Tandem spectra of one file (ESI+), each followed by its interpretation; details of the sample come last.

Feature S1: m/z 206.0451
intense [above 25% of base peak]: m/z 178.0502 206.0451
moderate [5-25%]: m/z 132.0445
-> Likely xanthurenic acid, O=C(O)c1cc(O)c2cccc(O)c2n1 or a close isomer (C10H7NO4, [M+H]+). (p = 0.75). Eluted at 651 s.
Ranked candidates for C10H7NO4 [M+H]+: xanthurenic acid, O=C(O)c1cc(O)c2cccc(O)c2n1: 0.32 | 8-hydroperoxyquinoline-2-carboxylic acid, O=C(O)c1ccc2cccc(OO)c2n1: 0.04 | none of these: 0.64
Assigned peaks: 206.0451 precursor | 178.0502 C9H8NO3+ (loss of CO) | 132.0445 C8H6NO+ (loss of C2H2O3)

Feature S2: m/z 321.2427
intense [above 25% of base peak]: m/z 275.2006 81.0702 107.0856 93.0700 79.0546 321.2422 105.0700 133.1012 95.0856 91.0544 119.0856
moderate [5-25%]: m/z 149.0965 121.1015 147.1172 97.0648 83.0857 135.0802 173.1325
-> A weak lead: FA 18:4;O ethyl ester, C20H32O3, [M+H]+. (p = 0.69). Eluted at 651 s.
Assigned peaks: 321.2422 precursor | 275.2006 C18H27O2+ (loss of C2H6O) | 173.1325 C13H17+ | 149.0965 C10H13O+ | 147.1172 C11H15+ | 135.0802 C9H11O+ | 133.1012 C10H13+ | 121.1015 C9H13+ | 119.0856 C9H11+ | 107.0856 C8H11+ | 105.0700 C8H9+ | 97.0648 C6H9O+ | 95.0856 C7H11+ | 93.0700 C7H9+ | 91.0544 C7H7+ | 83.0857 C6H11+ | 81.0702 C6H9+ | 79.0546 C6H7+

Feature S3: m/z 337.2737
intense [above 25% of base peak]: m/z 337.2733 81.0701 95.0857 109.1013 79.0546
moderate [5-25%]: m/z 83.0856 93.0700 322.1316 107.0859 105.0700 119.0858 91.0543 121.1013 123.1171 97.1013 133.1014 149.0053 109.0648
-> A weak lead: MG 18:2, C21H38O4, [M+H-H2O]+. (p = 0.57). Eluted at 649 s.
Assigned peaks: 337.2733 precursor | 133.1014 C10H13+ | 123.1171 C9H15+ | 121.1013 C9H13+ | 119.0858 C9H11+ | 109.1013 C8H13+ | 109.0648 C7H9O+ | 107.0859 C8H11+ | 105.0700 C8H9+ | 97.1013 C7H13+ | 95.0857 C7H11+ | 93.0700 C7H9+ | 91.0543 C7H7+ | 83.0856 C6H11+ | 81.0701 C6H9+ | 79.0546 C6H7+

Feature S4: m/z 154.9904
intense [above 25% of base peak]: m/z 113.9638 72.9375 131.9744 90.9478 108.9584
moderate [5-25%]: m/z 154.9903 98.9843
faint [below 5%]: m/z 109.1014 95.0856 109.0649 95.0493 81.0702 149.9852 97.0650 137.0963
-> Likely inorganic or metal-containing ion. (p = 0.80). Eluted at 650 s.

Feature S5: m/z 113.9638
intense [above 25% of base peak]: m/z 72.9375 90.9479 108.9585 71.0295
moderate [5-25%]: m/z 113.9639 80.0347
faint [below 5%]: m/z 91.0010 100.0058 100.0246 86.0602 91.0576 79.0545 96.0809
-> Likely iron adduct ion: FeC2H4NO+. (p = 0.97). Eluted at 645 s.

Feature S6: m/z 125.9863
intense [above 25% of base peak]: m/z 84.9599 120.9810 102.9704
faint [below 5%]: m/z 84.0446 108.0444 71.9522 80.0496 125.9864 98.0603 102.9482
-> Likely calcium adduct ion: CaC3H4NO2+. (p = 0.65). Eluted at 643 s.

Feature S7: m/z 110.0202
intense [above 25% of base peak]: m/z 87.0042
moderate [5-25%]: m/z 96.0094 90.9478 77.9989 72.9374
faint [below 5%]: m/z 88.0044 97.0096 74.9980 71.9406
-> Likely magnesium adduct ion: MgC2H4N3O+. (p = 0.92). Eluted at 649 s.

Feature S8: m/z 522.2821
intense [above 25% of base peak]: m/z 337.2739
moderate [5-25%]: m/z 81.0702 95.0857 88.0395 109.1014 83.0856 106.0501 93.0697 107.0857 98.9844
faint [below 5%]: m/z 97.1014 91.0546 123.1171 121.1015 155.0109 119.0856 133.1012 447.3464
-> A weak lead: LPS 18:2, C24H44NO9P, [M+H]+. A better scan would help confirm this. (p = 0.60). Eluted at 645 s.
Assigned peaks: 337.2739 C21H37O3+ | 155.0109 C3H8O5P+ | 133.1012 C10H13+ | 123.1171 C9H15+ | 121.1015 C9H13+ | 119.0856 C9H11+ | 109.1014 C8H13+ | 107.0857 C8H11+ | 106.0501 C3H8NO3+ | 98.9844 H4O4P+ | 97.1014 C7H13+ | 95.0857 C7H11+ | 93.0697 C7H9+ | 91.0546 C7H7+ | 88.0395 C3H6NO2+ | 83.0856 C6H11+ | 81.0702 C6H9+

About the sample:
Organism or sample type: Solanum lycopersicum
Mass spectrometer: Q Exactive
Material: Surface
Extract: moist swab (50% ethanol)
Method: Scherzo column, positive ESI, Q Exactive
Study: Tomato Endophyte Positive Mode
Tags: Tomato, Endophyte
